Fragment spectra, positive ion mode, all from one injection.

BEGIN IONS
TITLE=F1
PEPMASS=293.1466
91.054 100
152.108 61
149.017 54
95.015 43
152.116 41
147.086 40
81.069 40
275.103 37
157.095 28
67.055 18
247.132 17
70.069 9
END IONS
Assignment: Low-mass fragments fit 91.054 C7H7+, 67.055 C5H7+. Often a marker: 91.054 (benzyl or tropylium); isomers are possible. Observed at 14.7 min.

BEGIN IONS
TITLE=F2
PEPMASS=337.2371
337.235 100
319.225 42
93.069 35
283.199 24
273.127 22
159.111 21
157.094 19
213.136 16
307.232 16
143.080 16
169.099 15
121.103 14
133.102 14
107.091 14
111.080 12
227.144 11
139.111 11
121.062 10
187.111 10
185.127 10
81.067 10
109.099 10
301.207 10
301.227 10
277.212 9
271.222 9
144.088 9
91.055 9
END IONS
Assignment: Low-mass fragments fit 133.102 C10H13+, 93.069 C7H9+, 91.055 C7H7+. Often a marker: 91.055 (benzyl or tropylium); isomers are possible. Observed at 14.7 min.

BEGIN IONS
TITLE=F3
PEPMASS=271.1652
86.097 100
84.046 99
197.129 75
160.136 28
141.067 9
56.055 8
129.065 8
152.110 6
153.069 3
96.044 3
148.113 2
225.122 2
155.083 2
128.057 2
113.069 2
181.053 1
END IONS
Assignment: Ion C13H23N2O4+, likely [M+H]+ of C13H22N2O4; structure open. Class: Carboxylic acids and derivatives. Observed at 14.7 min.
Peak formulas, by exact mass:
197.129 C10H17N2O2+ (C3H6O2 lost)
141.067 C6H9N2O2+
129.065 C5H9N2O2+
86.097 C5H12N+
Structure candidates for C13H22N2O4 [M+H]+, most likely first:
CCOC(=O)C(NC(=O)C1CCC(=O)N1)C(C)CC (in silico) (21%)
something else (79%)

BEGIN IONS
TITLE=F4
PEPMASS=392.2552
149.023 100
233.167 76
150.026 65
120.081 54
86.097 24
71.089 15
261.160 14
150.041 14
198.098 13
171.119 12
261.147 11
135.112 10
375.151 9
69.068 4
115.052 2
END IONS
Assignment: Tentatively Leu-Leu-Phe, CC(C)CC(N)C(=O)NC(CC(C)C)C(=O)NC(Cc1ccccc1)C(=O)O or a related isomer (C21H33N3O4, [M+H]+). Class: Polypeptides. This scan alone may not settle the call. Observed at 14.7 min.
Peak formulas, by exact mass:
261.160 C15H21N2O2+
149.023 C8H5O3+
135.112 C5H15N2O2+
120.081 C8H10N+
86.097 C5H12N+
Structure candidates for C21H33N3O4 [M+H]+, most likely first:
Leu-Leu-Phe, CC(C)CC(N)C(=O)NC(CC(C)C)C(=O)NC(Cc1ccccc1)C(=O)O (21%)
Leu-Ile-Phe, CCC(C)C(NC(=O)C(N)CC(C)C)C(=O)NC(Cc1ccccc1)C(=O)O (9%)
Ile-Leu-Phe, CCC(C)C(N)C(=O)NC(CC(C)C)C(=O)NC(Cc1ccccc1)C(=O)O (5%)
Ile-Ile-Phe, CCC(C)C(N)C(=O)NC(C(=O)NC(Cc1ccccc1)C(=O)O)C(C)CC (5%)
something else (60%)

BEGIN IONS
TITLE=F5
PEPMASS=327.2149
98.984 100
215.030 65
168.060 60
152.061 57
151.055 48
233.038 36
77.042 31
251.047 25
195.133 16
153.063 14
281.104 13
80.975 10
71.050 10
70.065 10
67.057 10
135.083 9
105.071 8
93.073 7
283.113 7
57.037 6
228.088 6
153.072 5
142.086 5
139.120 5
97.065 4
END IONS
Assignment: Tentative composition C18H31O5+. The call may need more than this one scan. Much of the strong signal is not assigned to this ion. Observed at 14.7 min.

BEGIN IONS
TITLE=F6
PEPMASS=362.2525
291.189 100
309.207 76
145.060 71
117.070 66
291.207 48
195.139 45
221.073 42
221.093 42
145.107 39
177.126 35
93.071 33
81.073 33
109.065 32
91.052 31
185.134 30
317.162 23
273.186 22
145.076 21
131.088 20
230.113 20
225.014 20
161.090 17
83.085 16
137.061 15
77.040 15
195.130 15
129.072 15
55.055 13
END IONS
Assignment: Tentative composition C18H36NO6+. The call may need more than this one scan. Much of the strong signal is not assigned to this ion. Observed at 14.7 min.

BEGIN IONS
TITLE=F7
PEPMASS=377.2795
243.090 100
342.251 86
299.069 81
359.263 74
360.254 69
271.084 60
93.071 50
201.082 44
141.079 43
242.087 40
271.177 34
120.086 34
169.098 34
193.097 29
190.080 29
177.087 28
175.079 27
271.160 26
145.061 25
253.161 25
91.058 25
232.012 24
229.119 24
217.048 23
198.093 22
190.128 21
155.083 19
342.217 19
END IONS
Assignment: Tentative composition C22H37N2O3+. Observed at 14.7 min.

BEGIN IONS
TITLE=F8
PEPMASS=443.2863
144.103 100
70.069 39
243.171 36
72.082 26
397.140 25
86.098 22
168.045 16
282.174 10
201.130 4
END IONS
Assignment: Low-mass fragments fit 144.103 C7H14NO2+, 86.098 C5H12N+. Often a marker: 86.098 (leucine or isoleucine immonium); isomers are possible. Observed at 14.7 min.

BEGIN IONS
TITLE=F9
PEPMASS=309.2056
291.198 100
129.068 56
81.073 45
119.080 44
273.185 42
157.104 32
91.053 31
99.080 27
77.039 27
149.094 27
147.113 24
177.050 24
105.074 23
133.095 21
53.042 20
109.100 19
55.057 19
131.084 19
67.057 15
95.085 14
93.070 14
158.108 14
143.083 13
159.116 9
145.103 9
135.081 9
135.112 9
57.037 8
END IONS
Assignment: Ion formula C18H29O4+; adduct and structure open. Observed at 14.8 min.

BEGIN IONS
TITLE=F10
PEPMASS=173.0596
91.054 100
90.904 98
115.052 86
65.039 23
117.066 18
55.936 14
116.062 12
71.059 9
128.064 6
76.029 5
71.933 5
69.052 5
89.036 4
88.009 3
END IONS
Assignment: Ion formula C11H9O2+; adduct and structure open. This ion alone may not settle the call. Much of the strong signal is not assigned to this ion. Observed at 14.9 min.

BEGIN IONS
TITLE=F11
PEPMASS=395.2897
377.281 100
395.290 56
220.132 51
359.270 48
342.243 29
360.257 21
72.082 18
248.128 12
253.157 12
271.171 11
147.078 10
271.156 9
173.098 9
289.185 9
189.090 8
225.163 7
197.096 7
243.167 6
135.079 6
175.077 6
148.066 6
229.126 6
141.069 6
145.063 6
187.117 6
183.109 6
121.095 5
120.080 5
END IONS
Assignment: Tentative composition C22H39N2O4+. Observed at 14.9 min.
Peak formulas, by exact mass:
395.290 C22H39N2O4+ (precursor)
377.281 C22H37N2O3+ (H2O lost)
359.270 C22H35N2O2+ (2 H2O lost)
342.243 C22H32NO2+ (2 H2O + NH3 lost)
220.132 C13H18NO2+
197.096 C14H13O+
189.090 C12H13O2+
173.098 C12H13O+

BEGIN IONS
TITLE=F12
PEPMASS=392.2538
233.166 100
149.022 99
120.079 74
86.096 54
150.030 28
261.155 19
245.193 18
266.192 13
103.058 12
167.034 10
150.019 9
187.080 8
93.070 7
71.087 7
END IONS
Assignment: Ion C21H34N3O4+, likely [M+H]+ of C21H33N3O4; structure open. Class: Polypeptides. Observed at 14.9 min.
Peak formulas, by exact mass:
266.192 C19H24N+
233.166 C14H21N2O+
167.034 C8H7O4+
150.030 C6H4N3O2+
150.019 C7H4NO3+
93.070 C7H9+
86.096 C5H12N+
71.087 C5H11+
Structure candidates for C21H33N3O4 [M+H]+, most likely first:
Phe-Leu-Ile, CCC(C)C(NC(=O)C(CC(C)C)NC(=O)C(N)Cc1ccccc1)C(=O)O (4%)
Phe-Ile-Leu, CCC(C)C(NC(=O)C(N)Cc1ccccc1)C(=O)NC(CC(C)C)C(=O)O (4%)
Ile-Phe-Ile, CCC(C)C(N)C(=O)NC(Cc1ccccc1)C(=O)NC(C(=O)O)C(C)CC (4%)
Leu-Phe-Leu, CC(C)CC(N)C(=O)NC(Cc1ccccc1)C(=O)NC(CC(C)C)C(=O)O (4%)
something else (84%)

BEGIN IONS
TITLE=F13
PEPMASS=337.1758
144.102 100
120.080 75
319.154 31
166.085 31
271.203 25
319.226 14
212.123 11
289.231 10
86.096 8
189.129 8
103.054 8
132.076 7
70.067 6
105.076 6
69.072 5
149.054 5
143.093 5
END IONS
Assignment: Tentative composition C17H25N2O5+. Class: Carboxylic acids and derivatives. Observed at 15.0 min.
Peak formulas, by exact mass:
144.102 C7H14NO2+
120.080 C8H10N+
103.054 C8H7+
86.096 C5H12N+
Structure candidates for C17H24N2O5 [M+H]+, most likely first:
CC(NC(=O)OC(C)(C)C)C(=O)NC(Cc1ccccc1)C(=O)O (7%)
COC(=O)NC(C(=O)NC(Cc1ccccc1)C(=O)O)C(C)(C)C (in silico) (4%)
something else (89%)

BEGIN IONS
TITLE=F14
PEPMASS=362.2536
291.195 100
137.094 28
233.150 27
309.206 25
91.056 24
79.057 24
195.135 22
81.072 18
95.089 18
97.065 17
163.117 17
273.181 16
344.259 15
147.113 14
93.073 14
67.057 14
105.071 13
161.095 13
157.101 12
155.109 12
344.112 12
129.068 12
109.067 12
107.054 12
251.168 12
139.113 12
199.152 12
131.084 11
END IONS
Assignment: Tentative composition C18H36NO6+. Much of the strong signal is not assigned to this ion. Observed at 15.0 min.

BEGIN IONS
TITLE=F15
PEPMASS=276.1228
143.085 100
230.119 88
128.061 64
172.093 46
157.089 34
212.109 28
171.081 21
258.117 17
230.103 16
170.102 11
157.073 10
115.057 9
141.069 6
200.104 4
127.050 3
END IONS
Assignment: Ion C15H18NO4+, likely [M+H]+ of C15H17NO4; structure open. Observed at 15.0 min.
Peak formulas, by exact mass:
230.119 C14H16NO2+ (CH2O2 lost)
212.109 C14H14NO+ (CH2O2 + H2O lost)
171.081 C12H11O+
157.089 C11H11N+•
143.085 C11H11+
141.069 C11H9+

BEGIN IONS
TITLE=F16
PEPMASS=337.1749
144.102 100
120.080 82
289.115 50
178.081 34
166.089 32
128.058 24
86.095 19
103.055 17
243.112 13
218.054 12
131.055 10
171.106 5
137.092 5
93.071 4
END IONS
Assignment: Tentative composition C17H25N2O5+. Class: Carboxylic acids and derivatives. Observed at 15.0 min.
Peak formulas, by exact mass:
243.112 C14H15N2O2+ (C3H10O3 lost)
144.102 C7H14NO2+
137.092 C4H13N2O3+
120.080 C8H10N+
103.055 C8H7+
93.071 C7H9+

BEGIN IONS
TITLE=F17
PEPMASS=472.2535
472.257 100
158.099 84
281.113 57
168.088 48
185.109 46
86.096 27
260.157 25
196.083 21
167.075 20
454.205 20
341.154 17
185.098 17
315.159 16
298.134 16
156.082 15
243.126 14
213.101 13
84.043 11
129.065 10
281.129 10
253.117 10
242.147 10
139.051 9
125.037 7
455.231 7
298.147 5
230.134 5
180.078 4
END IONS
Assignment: Low-mass fragments fit 156.082 C11H10N+, 86.096 C5H12N+. Often a marker: 86.096 (leucine or isoleucine immonium); isomers are possible. Observed at 15.0 min.

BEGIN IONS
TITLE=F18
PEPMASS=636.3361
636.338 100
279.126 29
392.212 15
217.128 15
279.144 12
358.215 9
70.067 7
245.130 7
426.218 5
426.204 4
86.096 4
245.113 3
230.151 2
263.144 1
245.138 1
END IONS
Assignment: Ion C34H46N5O7+, likely [M+H]+ of C34H45N5O7; structure open. Class: Polypeptides. This scan alone may not settle the call. Observed at 15.0 min.
Peak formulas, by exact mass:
636.338 C34H46N5O7+ (precursor)
426.218 C27H28N3O2+
426.204 C23H28N3O5+
392.212 C15H30N5O7+
245.130 C14H17N2O2+
245.113 C10H17N2O5+
230.151 C10H20N3O3+
86.096 C5H12N+

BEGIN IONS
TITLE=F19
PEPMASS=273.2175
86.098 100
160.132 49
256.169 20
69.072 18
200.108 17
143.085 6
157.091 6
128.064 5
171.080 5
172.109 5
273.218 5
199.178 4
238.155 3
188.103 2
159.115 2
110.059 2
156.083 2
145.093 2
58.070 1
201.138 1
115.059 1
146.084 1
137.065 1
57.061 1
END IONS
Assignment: Formula candidates: C14H29N2O3+ 0.30. Low-mass fragments fit 86.098 C5H12N+. Often a marker: 86.098 (leucine or isoleucine immonium); isomers are possible. Observed at 15.1 min.

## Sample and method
Source given for the study: vinegar
Instrument: Agilent 5977B,  TripleTOF5600
Material: commercial vinegar
Dataset: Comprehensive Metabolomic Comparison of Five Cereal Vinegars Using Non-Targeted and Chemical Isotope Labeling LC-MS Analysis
Tags: GC-MS, LC-MS
Repository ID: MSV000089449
